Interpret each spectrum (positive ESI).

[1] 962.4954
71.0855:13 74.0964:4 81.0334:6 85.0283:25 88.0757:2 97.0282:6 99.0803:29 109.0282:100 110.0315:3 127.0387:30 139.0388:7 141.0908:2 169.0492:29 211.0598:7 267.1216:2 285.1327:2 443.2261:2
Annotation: Tentative composition C46H76NO20+. Confidence 0.60. Elutes at 545 s.
Assigned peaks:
71.0855 C5H11+
81.0334 C5H5O+
85.0283 C4H5O2+
97.0282 C5H5O2+
99.0803 C6H11O+
109.0282 C6H5O2+
127.0387 C6H7O3+
139.0388 C7H7O3+
169.0492 C8H9O4+
211.0598 C10H11O5+

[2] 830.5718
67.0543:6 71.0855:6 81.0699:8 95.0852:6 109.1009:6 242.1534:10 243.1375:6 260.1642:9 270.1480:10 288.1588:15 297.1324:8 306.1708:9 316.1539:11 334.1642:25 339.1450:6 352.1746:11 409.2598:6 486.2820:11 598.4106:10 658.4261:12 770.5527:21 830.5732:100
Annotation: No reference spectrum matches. No confident formula. Precursor loses C2H4O2 to 770.5527. Fragments with one fitting formula: 109.1009 C8H13+, 95.0852 C7H11+, 81.0699 C6H9+, 71.0855 C5H11+, 67.0543 C5H7+. Elutes at 616 s.

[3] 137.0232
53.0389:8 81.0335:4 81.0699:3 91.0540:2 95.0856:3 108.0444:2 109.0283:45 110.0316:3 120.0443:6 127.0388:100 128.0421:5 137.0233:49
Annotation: Composition C7H5O3+; not identified further. Elutes at 526 s.

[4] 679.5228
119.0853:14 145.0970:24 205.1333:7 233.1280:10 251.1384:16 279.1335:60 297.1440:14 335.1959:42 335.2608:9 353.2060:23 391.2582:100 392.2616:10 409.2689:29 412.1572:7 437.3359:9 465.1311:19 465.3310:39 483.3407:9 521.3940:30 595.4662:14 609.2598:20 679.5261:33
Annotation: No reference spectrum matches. Tentative formulas, best first: C39H71N2O7+ (score 0.10, explains 87%). Fragments with one fitting formula: 145.0970 C6H13N2O2+, 119.0853 C9H11+. Elutes at 595 s.

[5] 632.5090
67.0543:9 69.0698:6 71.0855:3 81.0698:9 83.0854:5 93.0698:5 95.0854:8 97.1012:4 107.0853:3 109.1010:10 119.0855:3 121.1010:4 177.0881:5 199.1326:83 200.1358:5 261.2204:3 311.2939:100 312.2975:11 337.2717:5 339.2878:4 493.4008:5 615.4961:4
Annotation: Tentative composition C35H70NO8+. Confidence 0.59. Elutes at 592 s.
Assigned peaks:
67.0543 C5H7+
69.0698 C5H9+
81.0698 C6H9+
83.0854 C6H11+
93.0698 C7H9+
95.0854 C7H11+
109.1010 C8H13+
199.1326 C11H19O3+
311.2939 C20H39O2+
339.2878 C21H39O3+
Possible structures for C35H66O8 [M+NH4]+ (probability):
Gardnerilin A, CCCCCCCCCCCCC(O)C(O)CCC(O)C(O)CCCCCCC(O)CCCC(O)CC1=CC(C)OC1=O 0.07
CCCCCCCCCCCCC(O)C(O)CCC(O)C(O)CCCCC(O)CCCCCC(O)CC1=CC(C)OC1=O 0.06
CCCCCCCCCCCCC(O)C(O)CCC(O)C(O)CCCCCC(O)CCCCC(O)CC1=CC(C)OC1=O 0.04
other 0.83

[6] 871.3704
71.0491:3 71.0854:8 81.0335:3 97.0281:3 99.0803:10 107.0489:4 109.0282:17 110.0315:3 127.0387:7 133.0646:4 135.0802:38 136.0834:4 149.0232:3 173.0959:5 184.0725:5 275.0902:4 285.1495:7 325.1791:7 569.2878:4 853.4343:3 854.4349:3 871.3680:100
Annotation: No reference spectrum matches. No confident formula. Fragments with one fitting formula: 135.0802 C9H11O+, 127.0387 C6H7O3+, 109.0282 C6H5O2+, 107.0489 C7H7O+, 99.0803 C6H11O+, 97.0281 C5H5O2+, 81.0335 C5H5O+, 71.0854 C5H11+, 71.0491 C4H7O+. Elutes at 493 s.

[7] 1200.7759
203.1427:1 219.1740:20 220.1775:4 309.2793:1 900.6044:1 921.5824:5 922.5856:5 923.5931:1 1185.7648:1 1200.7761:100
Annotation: [M+Na]+ of C73H108O12, probably Antioxidant 1010, CC(C)(C)c1cc(CCC(=O)OCC(COC(=O)CCc2cc(C(C)(C)C)c(O)c(C(C)(C)C)c2)(COC(=O)CCc2cc(C(C)(C)C)c(O)c(C(C)(C)C)c2)COC(=O)CCc2cc(C(C)(C)C)c(O)c(C(C)(C)C)c2)cc(C(C)(C)C)c1O. The selected precursor is its M+1 isotope peak. Confidence 0.80. Elutes at 637 s.

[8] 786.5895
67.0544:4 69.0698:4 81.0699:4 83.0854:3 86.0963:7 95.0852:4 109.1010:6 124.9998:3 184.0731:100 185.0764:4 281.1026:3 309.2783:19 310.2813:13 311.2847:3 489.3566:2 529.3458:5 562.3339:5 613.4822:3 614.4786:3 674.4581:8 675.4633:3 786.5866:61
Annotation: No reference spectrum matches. No confident formula. Fragments with one fitting formula: 109.1010 C8H13+, 86.0963 C5H12N+. Elutes at 650 s.

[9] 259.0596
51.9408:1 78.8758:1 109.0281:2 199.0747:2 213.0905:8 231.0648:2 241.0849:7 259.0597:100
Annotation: Tentative composition C14H11O5+. Elutes at 676 s.

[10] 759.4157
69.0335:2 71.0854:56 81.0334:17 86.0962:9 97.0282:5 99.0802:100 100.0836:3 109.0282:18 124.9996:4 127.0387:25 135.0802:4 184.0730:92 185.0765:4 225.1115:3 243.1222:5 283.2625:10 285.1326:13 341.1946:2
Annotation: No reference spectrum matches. Tentative formulas, best first: C39H59N4O11+ (score 0.10, explains 93%). Fragments with one fitting formula: 127.0387 C6H7O3+, 109.0282 C6H5O2+, 99.0802 C6H11O+, 86.0962 C5H12N+, 81.0334 C5H5O+, 71.0854 C5H11+. Elutes at 495 s.

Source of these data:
Species: Alternaria
Acquired on: Q Exactive
Method: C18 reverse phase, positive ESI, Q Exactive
Material: fungal culture extract
Time: 3 weeks
Extract: ethyl acetate
Data set: Chemical and Genetic Fungal Diversity
Keywords: LCMS, ALTERNARIA
